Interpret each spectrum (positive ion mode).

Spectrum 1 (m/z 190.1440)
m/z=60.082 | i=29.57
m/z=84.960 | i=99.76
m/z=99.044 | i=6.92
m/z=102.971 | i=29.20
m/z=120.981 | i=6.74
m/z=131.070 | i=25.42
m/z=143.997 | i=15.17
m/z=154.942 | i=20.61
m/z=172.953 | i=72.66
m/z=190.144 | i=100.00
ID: Ion formula probably C9H20NO3+. Another ion of the same compound would help confirm this. Much of the strong signal is not assigned to this ion. Observed at 3.5 min.

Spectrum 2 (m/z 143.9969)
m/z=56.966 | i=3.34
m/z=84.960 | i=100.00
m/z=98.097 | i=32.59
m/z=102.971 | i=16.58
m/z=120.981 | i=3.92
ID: Likely inorganic or metal-containing ion. Observed at 3.5 min.

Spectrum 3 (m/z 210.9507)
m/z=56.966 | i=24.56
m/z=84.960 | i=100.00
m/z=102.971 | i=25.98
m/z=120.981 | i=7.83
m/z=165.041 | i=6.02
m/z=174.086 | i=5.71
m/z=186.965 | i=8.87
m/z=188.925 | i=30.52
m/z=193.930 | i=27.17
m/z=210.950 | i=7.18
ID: Likely inorganic or metal-containing ion. Observed at 3.5 min.

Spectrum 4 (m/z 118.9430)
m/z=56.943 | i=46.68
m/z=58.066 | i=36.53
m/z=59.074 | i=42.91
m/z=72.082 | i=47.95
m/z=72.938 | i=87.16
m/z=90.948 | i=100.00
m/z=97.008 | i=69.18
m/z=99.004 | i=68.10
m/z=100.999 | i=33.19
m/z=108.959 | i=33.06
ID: Likely iron adduct ion: FeCH3O3+. Observed at 3.5 min.

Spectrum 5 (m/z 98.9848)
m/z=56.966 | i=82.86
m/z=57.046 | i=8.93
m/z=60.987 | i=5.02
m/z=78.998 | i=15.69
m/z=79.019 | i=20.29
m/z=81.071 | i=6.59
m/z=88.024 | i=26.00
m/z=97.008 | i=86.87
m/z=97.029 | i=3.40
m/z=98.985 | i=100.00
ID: Unassigned. Observed at 3.5 min.

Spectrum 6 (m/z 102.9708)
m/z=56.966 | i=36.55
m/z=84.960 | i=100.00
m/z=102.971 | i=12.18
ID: Likely inorganic or metal-containing ion. Observed at 3.5 min.

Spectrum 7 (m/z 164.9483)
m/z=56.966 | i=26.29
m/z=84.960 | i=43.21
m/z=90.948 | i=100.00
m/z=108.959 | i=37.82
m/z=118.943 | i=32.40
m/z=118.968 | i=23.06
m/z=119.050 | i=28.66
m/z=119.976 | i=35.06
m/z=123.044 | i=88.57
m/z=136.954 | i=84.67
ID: Likely inorganic or metal-containing ion. Observed at 3.5 min.

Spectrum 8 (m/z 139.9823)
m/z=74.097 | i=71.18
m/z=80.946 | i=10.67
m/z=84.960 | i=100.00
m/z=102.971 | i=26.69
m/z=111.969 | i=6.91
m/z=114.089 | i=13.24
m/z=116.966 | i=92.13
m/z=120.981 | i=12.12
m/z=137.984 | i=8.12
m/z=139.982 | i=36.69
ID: Likely inorganic or metal-containing ion. Observed at 3.5 min.

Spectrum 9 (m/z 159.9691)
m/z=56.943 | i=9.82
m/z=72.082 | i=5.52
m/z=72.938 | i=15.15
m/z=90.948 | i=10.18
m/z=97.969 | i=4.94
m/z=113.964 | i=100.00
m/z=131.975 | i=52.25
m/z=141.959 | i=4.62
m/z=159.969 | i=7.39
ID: Likely inorganic or metal-containing ion. Observed at 3.5 min.

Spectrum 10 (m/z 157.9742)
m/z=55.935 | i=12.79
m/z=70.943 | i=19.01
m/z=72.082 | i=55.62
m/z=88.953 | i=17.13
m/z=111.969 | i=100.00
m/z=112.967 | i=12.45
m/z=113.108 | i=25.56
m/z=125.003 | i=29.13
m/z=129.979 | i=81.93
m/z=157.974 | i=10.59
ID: Likely inorganic or metal-containing ion. Observed at 3.5 min.

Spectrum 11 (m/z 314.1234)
m/z=121.065 | i=100.00 | ion=C8H9O+ (C6H11NO6 lost)
m/z=122.069 | i=3.11
m/z=138.092 | i=94.19 | ion=C8H12NO+ (C6H8O6 lost)
m/z=141.019 | i=10.22 | ion=C6H5O4+ (C8H15NO3 lost)
ID: Tentatively Tyramine glucuronide, NCCc1ccc(OC2OC(C(=O)O)C(O)C(O)C2O)cc1 or a related isomer (C14H19NO7, [M+H]+). Class: Organooxygen compounds. Observed at 3.5 min.
Structure candidates for C14H19NO7 [M+H]+, most likely first: Tyramine glucuronide, NCCc1ccc(OC2OC(C(=O)O)C(O)C(O)C2O)cc1: 15%; something else: 85%

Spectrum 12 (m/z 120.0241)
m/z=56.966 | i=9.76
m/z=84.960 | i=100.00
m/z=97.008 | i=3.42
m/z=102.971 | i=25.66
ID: Likely inorganic or metal-containing ion. Observed at 3.5 min.

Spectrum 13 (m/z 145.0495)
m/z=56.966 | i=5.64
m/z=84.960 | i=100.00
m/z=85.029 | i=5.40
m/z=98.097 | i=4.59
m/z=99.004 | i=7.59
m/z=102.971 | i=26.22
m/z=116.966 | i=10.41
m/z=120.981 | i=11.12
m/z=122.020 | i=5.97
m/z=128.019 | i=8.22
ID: Ion formula probably C6H9O4+. Much of the strong signal is not assigned to this ion. Observed at 3.6 min.

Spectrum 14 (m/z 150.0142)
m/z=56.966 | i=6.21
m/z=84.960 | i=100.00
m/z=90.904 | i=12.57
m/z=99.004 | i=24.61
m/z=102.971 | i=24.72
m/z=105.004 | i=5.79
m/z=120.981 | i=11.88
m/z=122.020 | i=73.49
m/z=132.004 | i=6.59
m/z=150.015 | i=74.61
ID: Likely inorganic or metal-containing ion. Observed at 3.6 min.

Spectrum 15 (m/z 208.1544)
m/z=70.066 | i=12.45 | ion=C4H8N+ (C5H14O4 lost)
m/z=74.061 | i=8.54 | ion=C3H8NO+ (C6H14O3 lost)
m/z=84.961 | i=11.12
m/z=88.076 | i=7.87 | ion=C4H10NO+ (C5H12O3 lost)
m/z=89.073 | i=4.49
m/z=146.118 | i=35.64 | ion=C7H16NO2+ (C2H6O2 lost)
m/z=149.960 | i=4.96
m/z=174.984 | i=5.12
m/z=184.970 | i=22.91
m/z=208.155 | i=100.00 | ion=C9H22NO4+ (precursor)
ID: C9H22NO4+; most likely C9H21NO4 as [M+H]+. No structure assigned. This scan alone may not settle the call. Observed at 3.6 min.

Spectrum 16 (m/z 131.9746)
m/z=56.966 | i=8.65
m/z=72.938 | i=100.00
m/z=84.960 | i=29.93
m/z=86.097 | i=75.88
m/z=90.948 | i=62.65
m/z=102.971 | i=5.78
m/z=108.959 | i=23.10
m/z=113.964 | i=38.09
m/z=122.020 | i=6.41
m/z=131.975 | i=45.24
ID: Likely inorganic or metal-containing ion. Observed at 3.6 min.

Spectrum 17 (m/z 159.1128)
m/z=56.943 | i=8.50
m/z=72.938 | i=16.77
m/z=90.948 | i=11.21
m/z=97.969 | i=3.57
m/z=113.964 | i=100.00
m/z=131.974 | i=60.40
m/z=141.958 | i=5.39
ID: Ion formula probably C7H15N2O2+. Another ion of the same compound would help confirm this. Much of the strong signal is not assigned to this ion. Observed at 3.6 min.

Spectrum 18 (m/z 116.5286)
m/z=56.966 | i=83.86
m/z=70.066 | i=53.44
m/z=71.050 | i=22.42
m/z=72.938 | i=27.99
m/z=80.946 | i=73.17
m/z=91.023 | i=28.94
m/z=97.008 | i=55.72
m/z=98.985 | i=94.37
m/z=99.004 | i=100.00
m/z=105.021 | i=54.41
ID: Unknown. Observed at 3.6 min.

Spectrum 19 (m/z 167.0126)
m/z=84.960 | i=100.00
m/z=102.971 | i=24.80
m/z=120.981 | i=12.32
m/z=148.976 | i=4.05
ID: Likely inorganic or metal-containing ion. Observed at 3.6 min.

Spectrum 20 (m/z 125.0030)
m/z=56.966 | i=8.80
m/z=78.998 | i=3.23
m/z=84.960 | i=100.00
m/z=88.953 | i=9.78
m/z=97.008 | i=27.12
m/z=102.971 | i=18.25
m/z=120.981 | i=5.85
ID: Likely inorganic or metal-containing ion. Observed at 3.6 min.

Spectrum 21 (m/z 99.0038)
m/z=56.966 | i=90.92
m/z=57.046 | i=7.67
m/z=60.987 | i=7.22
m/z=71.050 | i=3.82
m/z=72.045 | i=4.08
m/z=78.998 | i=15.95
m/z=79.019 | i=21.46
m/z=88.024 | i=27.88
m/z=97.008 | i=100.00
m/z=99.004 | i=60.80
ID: Mass differences fit HF to 78.998. Observed at 3.7 min.

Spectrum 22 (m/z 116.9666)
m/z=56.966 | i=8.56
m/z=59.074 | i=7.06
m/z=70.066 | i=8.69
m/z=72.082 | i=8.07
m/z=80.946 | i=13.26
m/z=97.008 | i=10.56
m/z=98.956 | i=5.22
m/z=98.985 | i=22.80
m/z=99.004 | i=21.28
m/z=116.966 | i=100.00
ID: Mass differences fit H2O to 98.956, 2 H2O to 80.946. Observed at 3.7 min.

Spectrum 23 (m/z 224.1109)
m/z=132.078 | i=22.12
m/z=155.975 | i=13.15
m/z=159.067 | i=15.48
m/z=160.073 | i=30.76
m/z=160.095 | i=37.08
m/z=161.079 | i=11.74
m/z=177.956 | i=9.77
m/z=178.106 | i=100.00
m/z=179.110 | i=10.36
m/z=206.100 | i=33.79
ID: Mass differences fit H2O to 206.100, CH2O2 to 178.106, CH2O2 + H2O to 160.095. Observed at 3.7 min.

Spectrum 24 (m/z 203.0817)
m/z=60.082 | i=16.60
m/z=85.029 | i=94.87 | ion=C4H5O2+ (C7H6N2 lost)
m/z=113.964 | i=10.69
m/z=130.065 | i=11.74 | ion=C9H8N+ (C2H3NO2 lost)
m/z=131.975 | i=10.74
m/z=145.050 | i=14.03
m/z=157.076 | i=100.00 | ion=C10H9N2+ (CH2O2 lost)
m/z=158.079 | i=5.85
m/z=184.969 | i=5.54
m/z=203.082 | i=99.71 | ion=C11H11N2O2+ (precursor)
ID: C11H11N2O2+; most likely C11H10N2O2 as [M+H]+. No structure assigned. Observed at 3.7 min.

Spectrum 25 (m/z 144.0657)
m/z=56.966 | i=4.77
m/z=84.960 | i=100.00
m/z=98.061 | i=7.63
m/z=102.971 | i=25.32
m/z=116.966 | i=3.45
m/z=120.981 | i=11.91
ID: Ion formula probably C6H10NO3+. Another ion of the same compound would help confirm this. Much of the strong signal is not assigned to this ion. Observed at 3.7 min.

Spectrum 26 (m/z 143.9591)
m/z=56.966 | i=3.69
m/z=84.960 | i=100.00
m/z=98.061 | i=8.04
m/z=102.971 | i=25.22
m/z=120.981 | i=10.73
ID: Likely inorganic or metal-containing ion. Observed at 3.8 min.

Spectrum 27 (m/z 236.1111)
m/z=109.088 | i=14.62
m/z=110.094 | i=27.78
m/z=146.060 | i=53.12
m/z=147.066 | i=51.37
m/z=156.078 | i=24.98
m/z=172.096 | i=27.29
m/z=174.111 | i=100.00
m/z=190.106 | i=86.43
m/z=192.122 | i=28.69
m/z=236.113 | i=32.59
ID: Mass differences fit CO2 to 192.122, CH2O2 to 190.106, CH2O2 + H2O to 172.096. Observed at 3.8 min.

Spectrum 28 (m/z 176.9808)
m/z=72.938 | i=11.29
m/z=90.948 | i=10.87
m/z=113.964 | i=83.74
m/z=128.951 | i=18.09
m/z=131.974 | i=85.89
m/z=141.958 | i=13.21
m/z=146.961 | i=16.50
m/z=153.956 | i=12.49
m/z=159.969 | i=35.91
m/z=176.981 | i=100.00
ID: Likely inorganic or metal-containing ion. Observed at 3.8 min.

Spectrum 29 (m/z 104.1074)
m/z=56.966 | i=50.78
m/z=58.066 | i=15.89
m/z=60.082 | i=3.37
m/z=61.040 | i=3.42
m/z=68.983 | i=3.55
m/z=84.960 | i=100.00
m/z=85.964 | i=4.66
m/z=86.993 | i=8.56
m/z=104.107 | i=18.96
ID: Ion formula probably C5H14NO+. Much of the strong signal is not assigned to this ion. Observed at 3.8 min.

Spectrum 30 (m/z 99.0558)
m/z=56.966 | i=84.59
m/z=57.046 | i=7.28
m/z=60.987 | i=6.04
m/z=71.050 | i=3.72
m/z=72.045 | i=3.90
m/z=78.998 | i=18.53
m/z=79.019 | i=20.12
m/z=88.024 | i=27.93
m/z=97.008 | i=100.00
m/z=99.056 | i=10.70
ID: Ion formula probably C4H7N2O+. The call may need more than this one scan. Much of the strong signal is not assigned to this ion. Observed at 3.8 min.

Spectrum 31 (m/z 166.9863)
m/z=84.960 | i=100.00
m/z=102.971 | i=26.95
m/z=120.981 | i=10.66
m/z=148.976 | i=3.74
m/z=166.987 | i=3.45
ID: Likely inorganic or metal-containing ion. Observed at 3.8 min.

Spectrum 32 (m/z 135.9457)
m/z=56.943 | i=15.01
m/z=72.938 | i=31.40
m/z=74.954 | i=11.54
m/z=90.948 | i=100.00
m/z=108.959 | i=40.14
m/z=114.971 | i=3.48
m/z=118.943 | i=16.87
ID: Likely inorganic or metal-containing ion. Observed at 3.8 min.

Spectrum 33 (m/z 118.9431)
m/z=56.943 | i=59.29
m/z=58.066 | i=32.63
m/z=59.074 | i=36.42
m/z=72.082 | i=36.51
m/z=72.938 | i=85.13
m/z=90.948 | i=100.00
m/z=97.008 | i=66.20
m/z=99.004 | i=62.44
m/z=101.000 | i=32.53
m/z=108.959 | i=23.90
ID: Likely iron adduct ion: FeCH3O3+. Observed at 3.8 min.

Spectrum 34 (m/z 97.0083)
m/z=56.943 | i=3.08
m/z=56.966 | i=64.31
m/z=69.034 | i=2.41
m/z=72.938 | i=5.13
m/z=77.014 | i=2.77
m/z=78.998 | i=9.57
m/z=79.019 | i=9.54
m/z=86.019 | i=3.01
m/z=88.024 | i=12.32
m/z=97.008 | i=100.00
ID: Mass differences fit H2O to 78.998. Observed at 3.8 min.

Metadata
Sample origin: Equus caballus
Material: blood plasma
Health: equine metabolic syndrome (EMS treated group)
Method: dd-MS2 acquisition
Data set: Metabolomics Workbench ST000244 - GNPS - Metabolomic Diagnosis in Horse
Repository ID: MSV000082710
